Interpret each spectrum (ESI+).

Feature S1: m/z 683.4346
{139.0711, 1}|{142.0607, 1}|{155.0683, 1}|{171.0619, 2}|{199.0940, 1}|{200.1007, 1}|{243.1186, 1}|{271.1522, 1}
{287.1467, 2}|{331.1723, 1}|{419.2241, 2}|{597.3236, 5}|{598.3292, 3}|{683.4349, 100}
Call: Ion formula probably C37H63O11+. This scan alone may not settle the call. Eluted at 6.0 min.

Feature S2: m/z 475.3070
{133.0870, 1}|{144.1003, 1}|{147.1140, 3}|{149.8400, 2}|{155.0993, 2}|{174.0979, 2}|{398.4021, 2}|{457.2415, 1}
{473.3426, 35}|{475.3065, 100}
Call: Ion formula probably C28H43O6+. This scan alone may not settle the call. Eluted at 6.1 min.

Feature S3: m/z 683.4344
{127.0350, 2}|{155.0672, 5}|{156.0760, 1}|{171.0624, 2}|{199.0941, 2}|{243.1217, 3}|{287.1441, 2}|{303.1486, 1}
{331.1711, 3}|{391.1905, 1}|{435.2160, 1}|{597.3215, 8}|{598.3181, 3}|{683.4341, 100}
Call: Ion formula probably C37H63O11+. This scan alone may not settle the call. Eluted at 6.1 min.

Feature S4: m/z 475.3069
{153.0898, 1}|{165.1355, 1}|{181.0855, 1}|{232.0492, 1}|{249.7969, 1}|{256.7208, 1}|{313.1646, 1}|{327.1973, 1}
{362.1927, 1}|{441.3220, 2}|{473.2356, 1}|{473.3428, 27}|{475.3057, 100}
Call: Ion formula probably C28H43O6+. This scan alone may not settle the call. Eluted at 6.1 min.

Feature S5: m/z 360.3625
{54.9849, 7}|{91.0526, 42}|{107.0876, 8}|{153.0655, 9}|{161.1376, 8}|{173.1389, 8}|{179.1960, 7}|{237.1508, 7}
{268.2992, 100} C18H38N+ (loss of C7H8)|{269.3000, 22}|{270.3008, 12}|{281.7067, 8}|{322.2988, 8}|{360.3618, 87} precursor
Call: [M]+ of C25H46N; a weak lead is Cetalkonium, CCCCCCCCCCCCCCCC[N+](C)(C)Cc1ccccc1 or something close to it. Likely class: Benzene and substituted derivatives. Estimated probability 0.61. Eluted at 6.3 min.
Chance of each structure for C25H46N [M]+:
  Cetalkonium, CCCCCCCCCCCCCCCC[N+](C)(C)Cc1ccccc1 0.61
  not listed 0.39

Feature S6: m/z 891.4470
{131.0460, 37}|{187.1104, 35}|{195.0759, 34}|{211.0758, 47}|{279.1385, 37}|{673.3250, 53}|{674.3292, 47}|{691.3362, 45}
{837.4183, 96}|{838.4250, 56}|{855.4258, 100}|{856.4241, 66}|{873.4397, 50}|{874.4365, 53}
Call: Losses from the precursor: H2O to 873.4397, 2 H2O to 855.4258, 3 H2O to 837.4183. Formula: undetermined. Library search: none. Eluted at 6.3 min.

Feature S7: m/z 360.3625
{91.0539, 14} C7H7+|{141.0633, 7}|{150.9642, 6}|{173.1389, 6}|{195.0150, 6}|{197.8745, 8}|{209.1699, 6}|{231.0598, 8}
{268.2981, 100} C18H38N+ (loss of C7H8)|{269.3015, 21}|{270.3173, 7}|{290.1429, 7}|{304.1827, 7}|{360.3628, 47} precursor
Call: [M]+ of C25H46N; a weak lead is Cetalkonium, CCCCCCCCCCCCCCCC[N+](C)(C)Cc1ccccc1 or something close to it. Likely class: Benzene and substituted derivatives. Estimated probability 0.61. Eluted at 6.3 min.
Chance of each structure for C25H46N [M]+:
  Cetalkonium, CCCCCCCCCCCCCCCC[N+](C)(C)Cc1ccccc1 0.61
  not listed 0.39

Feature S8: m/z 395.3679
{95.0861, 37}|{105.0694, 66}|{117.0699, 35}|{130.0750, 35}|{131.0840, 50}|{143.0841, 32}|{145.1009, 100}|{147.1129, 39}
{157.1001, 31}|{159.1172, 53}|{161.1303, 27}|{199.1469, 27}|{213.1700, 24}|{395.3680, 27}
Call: C29H47+; most likely C29H50O2 as [M+H-2H2O]+. No structure assigned. Eluted at 6.6 min.

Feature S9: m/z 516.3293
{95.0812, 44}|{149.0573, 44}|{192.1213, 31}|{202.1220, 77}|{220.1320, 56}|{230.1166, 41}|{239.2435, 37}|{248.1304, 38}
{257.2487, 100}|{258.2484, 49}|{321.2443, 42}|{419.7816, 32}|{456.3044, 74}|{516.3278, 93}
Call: Ion formula probably C28H47NNaO6+. Eluted at 7.2 min.

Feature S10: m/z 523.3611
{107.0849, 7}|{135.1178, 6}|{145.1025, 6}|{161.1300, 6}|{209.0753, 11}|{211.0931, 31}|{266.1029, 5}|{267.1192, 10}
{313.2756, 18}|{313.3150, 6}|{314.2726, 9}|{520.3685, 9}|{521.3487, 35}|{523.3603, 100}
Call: Ion formula probably C28H52NaO7+. This scan alone may not settle the call. Eluted at 7.3 min.

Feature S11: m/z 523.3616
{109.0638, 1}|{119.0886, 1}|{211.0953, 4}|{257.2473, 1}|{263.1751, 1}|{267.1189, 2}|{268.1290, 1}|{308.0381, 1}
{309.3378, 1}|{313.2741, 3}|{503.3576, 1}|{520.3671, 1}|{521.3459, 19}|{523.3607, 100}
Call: Ion formula probably C28H52NaO7+. This scan alone may not settle the call. Eluted at 7.3 min.

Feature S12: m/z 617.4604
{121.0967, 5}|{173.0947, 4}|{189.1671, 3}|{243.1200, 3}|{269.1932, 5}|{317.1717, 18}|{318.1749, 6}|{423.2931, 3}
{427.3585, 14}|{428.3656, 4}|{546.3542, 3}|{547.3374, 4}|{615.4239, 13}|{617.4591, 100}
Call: Fragments with one fitting formula: 121.0967 C4H13N2O2+. Formula: undetermined. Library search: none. Eluted at 7.3 min.

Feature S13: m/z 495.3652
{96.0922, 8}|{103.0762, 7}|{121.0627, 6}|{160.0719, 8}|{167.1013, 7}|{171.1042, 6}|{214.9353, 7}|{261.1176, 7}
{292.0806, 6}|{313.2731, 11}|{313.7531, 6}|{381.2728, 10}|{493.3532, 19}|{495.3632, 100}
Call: Fragments with one fitting formula: 103.0762 C5H11O2+. Formula: undetermined. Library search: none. Eluted at 7.4 min.

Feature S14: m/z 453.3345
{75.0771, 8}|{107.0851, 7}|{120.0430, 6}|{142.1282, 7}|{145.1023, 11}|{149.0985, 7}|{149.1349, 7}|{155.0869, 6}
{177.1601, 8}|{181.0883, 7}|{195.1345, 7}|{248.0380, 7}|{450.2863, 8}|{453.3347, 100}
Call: Ion formula probably C28H46NaO3+. Eluted at 7.5 min.

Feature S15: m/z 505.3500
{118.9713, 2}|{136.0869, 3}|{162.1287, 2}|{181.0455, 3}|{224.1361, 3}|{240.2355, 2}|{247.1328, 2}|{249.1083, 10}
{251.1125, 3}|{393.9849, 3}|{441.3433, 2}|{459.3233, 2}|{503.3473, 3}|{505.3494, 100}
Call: Ion formula probably C30H49O6+. This scan alone may not settle the call. Eluted at 7.5 min.

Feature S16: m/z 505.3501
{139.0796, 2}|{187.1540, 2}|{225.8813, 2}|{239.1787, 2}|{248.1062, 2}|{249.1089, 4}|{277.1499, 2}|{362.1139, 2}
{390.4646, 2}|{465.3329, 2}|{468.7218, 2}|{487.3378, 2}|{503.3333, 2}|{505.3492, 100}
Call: Ion formula probably C30H49O6+. This scan alone may not settle the call. Eluted at 7.5 min.

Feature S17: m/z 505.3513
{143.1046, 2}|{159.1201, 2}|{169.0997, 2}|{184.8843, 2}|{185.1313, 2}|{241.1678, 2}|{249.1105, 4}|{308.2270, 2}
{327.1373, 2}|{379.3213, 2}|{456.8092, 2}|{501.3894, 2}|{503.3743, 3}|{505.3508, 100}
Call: Ion formula probably C30H49O6+. This scan alone may not settle the call. Eluted at 7.6 min.

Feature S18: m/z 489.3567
{233.1158, 100} C14H17O3+|{234.1198, 14}
Call: Ion formula probably C30H49O5+. This scan alone may not settle the call. Estimated probability 0.81. Eluted at 7.8 min.

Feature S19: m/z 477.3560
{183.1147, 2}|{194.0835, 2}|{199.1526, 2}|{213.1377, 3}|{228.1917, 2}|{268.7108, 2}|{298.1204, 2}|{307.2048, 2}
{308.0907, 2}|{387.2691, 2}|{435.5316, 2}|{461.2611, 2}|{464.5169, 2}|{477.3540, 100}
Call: Ion formula probably C29H49O5+. This scan alone may not settle the call. Eluted at 7.9 min.

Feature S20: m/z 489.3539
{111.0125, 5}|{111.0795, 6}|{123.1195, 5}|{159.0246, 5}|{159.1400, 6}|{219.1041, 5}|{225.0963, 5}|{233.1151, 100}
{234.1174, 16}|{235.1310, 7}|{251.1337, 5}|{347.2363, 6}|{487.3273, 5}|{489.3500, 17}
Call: Ion formula probably C30H49O5+. This scan alone may not settle the call. Eluted at 7.9 min.

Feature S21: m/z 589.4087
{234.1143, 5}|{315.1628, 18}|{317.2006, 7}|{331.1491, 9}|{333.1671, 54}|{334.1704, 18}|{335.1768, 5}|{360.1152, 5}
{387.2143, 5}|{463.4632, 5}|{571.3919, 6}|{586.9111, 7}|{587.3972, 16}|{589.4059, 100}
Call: Ion formula probably C35H57O7+. This scan alone may not settle the call. Eluted at 7.9 min.

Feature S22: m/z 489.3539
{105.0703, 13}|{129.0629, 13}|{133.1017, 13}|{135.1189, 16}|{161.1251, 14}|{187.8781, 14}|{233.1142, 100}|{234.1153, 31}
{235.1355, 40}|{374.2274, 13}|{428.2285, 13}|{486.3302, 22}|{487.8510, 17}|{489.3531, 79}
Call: Fragments with one fitting formula: 133.1017 C10H13+, 105.0703 C8H9+. Formula: undetermined. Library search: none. Eluted at 7.9 min.

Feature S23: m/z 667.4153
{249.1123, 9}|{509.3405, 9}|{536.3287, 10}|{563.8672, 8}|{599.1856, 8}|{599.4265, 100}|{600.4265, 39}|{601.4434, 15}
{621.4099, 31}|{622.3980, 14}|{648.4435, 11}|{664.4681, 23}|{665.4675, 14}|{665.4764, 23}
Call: Losses from the precursor: CH2O2 to 621.4099. Formula: undetermined. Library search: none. Eluted at 7.9 min.

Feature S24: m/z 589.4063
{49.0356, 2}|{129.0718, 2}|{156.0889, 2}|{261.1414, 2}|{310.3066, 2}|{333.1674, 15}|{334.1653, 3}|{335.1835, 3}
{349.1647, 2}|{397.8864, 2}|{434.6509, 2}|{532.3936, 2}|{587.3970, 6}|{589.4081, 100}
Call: Ion formula probably C35H57O7+. This scan alone may not settle the call. Eluted at 7.9 min.

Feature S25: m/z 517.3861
{109.0660, 5}|{119.0819, 4}|{261.1463, 100} C14H22NaO3+|{262.1490, 29}|{379.3225, 4} C24H43O3+ (loss of C6H11NaO2)|{515.3657, 4}|{517.3829, 34} precursor
Call: C30H54NaO5+; most likely C30H54O5 as [M+Na]+. No structure assigned. This scan alone may not settle the call. Estimated probability 0.92. Eluted at 7.9 min.

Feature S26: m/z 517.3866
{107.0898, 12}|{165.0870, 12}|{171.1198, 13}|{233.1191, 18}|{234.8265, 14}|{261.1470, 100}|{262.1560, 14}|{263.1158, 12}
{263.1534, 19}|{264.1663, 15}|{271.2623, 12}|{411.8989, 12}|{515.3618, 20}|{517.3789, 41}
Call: Ion formula C30H54NaO5+; adduct and structure open. This scan alone may not settle the call. Much of the strong signal is not assigned to this ion. Eluted at 8.0 min.

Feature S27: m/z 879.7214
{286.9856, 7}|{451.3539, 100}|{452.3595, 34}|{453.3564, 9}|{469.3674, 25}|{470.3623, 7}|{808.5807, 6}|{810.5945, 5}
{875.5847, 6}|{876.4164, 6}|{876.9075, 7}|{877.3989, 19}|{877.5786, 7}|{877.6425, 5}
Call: Ion formula probably C58H96NaO4+. This scan alone may not settle the call. Estimated probability 0.87. Eluted at 8.1 min.

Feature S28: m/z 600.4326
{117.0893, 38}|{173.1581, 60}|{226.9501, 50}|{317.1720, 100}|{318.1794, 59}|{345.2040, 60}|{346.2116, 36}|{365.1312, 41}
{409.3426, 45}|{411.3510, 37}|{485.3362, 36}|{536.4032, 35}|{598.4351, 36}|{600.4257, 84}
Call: Ion formula probably C35H60NaO6+. The selected precursor is its M+1 isotope peak. Eluted at 8.2 min.

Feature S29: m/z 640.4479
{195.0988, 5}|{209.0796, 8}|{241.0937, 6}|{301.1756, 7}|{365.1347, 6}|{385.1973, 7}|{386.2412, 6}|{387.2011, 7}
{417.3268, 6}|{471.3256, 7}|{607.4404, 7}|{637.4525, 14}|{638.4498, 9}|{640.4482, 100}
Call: Ion formula probably C37H64NNaO4P+. This scan alone may not settle the call. Eluted at 8.3 min.

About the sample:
Study organism: Homo sapiens
Mass spectrometer: maXis
Preparation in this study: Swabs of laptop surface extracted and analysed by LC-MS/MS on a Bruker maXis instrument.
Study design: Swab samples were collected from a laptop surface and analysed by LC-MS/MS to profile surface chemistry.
Sample: setting: laptop surface; material: laptop surface swab
Project: laptop v3
